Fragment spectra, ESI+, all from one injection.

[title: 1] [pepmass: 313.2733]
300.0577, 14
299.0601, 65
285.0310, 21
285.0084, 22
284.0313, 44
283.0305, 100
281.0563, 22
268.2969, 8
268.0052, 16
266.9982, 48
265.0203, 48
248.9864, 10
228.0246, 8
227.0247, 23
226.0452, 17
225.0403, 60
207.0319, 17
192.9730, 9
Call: Likely siloxane background ion. Elutes at 7.3 min.

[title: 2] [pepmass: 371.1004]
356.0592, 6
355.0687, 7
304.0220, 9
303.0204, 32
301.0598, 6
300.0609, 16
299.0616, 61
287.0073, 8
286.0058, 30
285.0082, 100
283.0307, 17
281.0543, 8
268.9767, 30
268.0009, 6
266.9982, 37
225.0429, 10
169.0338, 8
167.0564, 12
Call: Likely siloxane background ion. Elutes at 7.7 min.

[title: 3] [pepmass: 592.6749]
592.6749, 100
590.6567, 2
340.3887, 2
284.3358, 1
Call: Ion formula probably C41H86N+. Elutes at 7.8 min.

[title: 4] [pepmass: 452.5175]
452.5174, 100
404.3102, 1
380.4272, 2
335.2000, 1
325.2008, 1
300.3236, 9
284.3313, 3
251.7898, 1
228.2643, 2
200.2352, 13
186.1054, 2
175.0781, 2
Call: Ion formula probably C31H66N+. Elutes at 7.9 min.

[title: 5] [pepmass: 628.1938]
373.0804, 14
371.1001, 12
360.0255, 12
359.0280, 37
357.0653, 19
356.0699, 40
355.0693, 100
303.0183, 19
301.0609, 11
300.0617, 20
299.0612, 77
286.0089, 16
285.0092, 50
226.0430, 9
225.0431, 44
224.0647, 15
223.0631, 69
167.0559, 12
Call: Likely siloxane background ion. Elutes at 8.2 min.

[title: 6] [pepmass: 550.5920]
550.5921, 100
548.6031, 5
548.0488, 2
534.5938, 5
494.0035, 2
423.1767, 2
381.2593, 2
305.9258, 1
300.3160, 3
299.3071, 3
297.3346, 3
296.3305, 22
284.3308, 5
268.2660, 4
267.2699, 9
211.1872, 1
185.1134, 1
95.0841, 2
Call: Ion formula probably C37H76NO+. Elutes at 8.4 min.
Annotated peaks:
- 550.5921 = C37H76NO+ (precursor)
- 296.3305 = C20H42N+
- 284.3308 = C19H42N+
- 267.2699 = C18H35O+

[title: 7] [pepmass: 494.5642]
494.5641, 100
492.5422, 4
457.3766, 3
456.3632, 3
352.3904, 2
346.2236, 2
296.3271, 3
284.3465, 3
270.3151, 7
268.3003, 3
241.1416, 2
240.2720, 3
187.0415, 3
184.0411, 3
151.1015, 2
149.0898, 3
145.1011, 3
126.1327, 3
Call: Ion formula probably C34H72N+. Elutes at 8.5 min.

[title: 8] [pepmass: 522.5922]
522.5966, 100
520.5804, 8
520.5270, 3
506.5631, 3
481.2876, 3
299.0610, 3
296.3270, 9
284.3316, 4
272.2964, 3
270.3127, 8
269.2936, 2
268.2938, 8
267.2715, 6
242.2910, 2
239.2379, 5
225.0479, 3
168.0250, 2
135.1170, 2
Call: Low-mass fragments fit 135.1170 C10H15+. Elutes at 8.5 min.

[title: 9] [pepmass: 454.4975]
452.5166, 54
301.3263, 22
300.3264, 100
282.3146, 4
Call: Ion formula probably C30H64NO+. Elutes at 8.6 min.
Annotated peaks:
- 300.3264 = C19H42NO+
- 282.3146 = C19H40N+

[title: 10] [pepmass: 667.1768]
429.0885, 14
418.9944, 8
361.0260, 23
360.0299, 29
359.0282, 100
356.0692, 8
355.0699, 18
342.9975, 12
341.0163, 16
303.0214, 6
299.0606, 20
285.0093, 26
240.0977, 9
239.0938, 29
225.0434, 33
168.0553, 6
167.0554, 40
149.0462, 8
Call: Likely siloxane background ion. Elutes at 8.6 min.

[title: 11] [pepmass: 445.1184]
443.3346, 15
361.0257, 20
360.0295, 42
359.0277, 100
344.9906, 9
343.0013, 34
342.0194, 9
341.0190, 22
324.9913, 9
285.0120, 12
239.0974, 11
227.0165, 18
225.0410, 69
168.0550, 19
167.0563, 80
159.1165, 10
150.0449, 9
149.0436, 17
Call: Likely siloxane background ion. Elutes at 8.7 min.

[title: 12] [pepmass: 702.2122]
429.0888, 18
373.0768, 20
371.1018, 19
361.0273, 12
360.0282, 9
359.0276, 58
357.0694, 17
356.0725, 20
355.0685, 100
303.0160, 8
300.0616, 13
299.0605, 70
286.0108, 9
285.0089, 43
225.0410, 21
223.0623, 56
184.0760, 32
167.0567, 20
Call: Likely siloxane background ion. Elutes at 8.7 min.

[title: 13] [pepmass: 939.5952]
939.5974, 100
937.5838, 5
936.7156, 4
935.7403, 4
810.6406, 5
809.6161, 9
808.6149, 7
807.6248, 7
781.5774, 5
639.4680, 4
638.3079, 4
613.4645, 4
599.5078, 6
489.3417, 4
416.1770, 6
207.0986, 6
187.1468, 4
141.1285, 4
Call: Ion formula probably C56H84NaO10+. This ion alone may not settle the call. Elutes at 8.7 min.

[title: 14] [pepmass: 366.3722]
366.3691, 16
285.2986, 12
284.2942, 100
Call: Likely N-cyclohexyloctadecanamide, CCCCCCCCCCCCCCCCCC(=O)NC1CCCCC1 or a close isomer (C24H47NO, [M+H]+). Class: Fatty Acyls. Elutes at 8.8 min.
Annotated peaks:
- 284.2942 = C18H38NO+ (loss of C6H10)
Candidates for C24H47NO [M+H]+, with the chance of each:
- N-cyclohexyloctadecanamide, CCCCCCCCCCCCCCCCCC(=O)NC1CCCCC1, p=0.77
- not listed, p=0.23

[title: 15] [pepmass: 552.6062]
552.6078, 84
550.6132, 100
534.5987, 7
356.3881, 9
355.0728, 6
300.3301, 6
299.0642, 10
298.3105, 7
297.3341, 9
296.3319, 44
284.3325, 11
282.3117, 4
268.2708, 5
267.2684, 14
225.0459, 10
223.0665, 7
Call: Ion formula probably C37H78NO+. Elutes at 8.9 min.

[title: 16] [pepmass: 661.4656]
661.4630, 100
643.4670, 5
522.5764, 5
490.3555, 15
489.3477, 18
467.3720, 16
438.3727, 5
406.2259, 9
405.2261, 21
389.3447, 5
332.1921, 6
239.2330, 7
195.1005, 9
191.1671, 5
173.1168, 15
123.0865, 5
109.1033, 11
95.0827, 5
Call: Ion formula probably C37H66NaO8+. This scan alone may not settle the call. Elutes at 8.9 min.

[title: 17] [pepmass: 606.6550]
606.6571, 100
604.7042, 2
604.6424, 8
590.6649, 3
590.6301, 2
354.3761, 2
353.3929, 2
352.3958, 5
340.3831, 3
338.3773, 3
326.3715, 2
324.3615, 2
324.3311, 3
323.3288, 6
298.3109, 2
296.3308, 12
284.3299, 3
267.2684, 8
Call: Tentative formulas, best first: C41H84NO+ (47% of fragment height). Elutes at 9.0 min.

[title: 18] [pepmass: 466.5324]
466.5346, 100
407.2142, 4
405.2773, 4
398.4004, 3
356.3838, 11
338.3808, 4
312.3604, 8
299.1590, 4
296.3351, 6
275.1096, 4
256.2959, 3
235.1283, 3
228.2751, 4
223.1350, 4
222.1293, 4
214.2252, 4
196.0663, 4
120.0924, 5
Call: Ion formula probably C32H68N+. This scan alone may not settle the call. Elutes at 9.0 min.

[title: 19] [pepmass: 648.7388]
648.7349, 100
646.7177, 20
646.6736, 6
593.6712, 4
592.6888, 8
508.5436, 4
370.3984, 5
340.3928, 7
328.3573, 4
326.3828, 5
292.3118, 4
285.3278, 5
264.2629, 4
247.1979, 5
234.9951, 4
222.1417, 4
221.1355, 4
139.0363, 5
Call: Ion formula probably C45H94N+. This scan alone may not settle the call. Elutes at 9.0 min.

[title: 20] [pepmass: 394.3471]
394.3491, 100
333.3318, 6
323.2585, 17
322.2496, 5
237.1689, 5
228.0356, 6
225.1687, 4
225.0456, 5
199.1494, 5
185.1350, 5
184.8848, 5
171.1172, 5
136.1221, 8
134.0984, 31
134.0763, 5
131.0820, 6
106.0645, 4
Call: Ion formula probably C28H44N+. Elutes at 9.0 min.

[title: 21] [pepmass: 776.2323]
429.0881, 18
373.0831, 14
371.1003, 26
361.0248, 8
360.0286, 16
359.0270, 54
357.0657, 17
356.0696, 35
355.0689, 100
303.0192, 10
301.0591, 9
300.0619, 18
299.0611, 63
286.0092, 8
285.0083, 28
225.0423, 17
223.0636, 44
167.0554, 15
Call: Likely siloxane background ion. Elutes at 9.0 min.

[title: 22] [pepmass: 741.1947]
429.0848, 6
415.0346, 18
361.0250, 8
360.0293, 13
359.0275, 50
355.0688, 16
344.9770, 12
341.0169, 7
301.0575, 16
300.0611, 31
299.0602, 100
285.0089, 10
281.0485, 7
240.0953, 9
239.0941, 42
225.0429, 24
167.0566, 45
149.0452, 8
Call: Likely siloxane background ion. Elutes at 9.0 min.

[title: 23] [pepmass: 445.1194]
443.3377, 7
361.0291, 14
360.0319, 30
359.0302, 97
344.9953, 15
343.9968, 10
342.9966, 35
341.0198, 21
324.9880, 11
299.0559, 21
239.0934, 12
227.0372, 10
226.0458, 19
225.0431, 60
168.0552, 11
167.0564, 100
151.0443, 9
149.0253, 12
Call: Likely siloxane background ion. Elutes at 9.1 min.

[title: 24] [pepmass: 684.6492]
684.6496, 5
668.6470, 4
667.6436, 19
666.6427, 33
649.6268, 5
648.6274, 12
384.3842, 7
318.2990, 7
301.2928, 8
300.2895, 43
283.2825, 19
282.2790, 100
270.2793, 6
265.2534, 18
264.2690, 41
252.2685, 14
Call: A weak lead: Cer 42:0;O4, C42H85NO5, [M+H]+. Elutes at 9.1 min.
Annotated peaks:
- 684.6496 = C42H86NO5+ (precursor)
- 666.6427 = C42H84NO4+ (loss of H2O)
- 648.6274 = C42H82NO3+ (loss of 2 H2O)
- 384.3842 = C24H50NO2+
- 318.2990 = C18H40NO3+
- 300.2895 = C18H38NO2+
- 282.2790 = C18H36NO+
- 270.2793 = C17H36NO+
- 265.2534 = C18H33O+
- 264.2690 = C18H34N+
- 252.2685 = C17H34N+

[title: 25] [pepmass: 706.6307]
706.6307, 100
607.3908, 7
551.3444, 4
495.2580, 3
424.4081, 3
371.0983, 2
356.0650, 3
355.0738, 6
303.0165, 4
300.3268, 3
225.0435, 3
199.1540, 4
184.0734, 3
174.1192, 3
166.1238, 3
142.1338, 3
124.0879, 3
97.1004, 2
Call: Low-mass fragments fit 166.1238 C10H16NO+, 142.1338 C7H16N3+. Elutes at 9.2 min.

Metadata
Instrument: maXis
Run type: blank
Method: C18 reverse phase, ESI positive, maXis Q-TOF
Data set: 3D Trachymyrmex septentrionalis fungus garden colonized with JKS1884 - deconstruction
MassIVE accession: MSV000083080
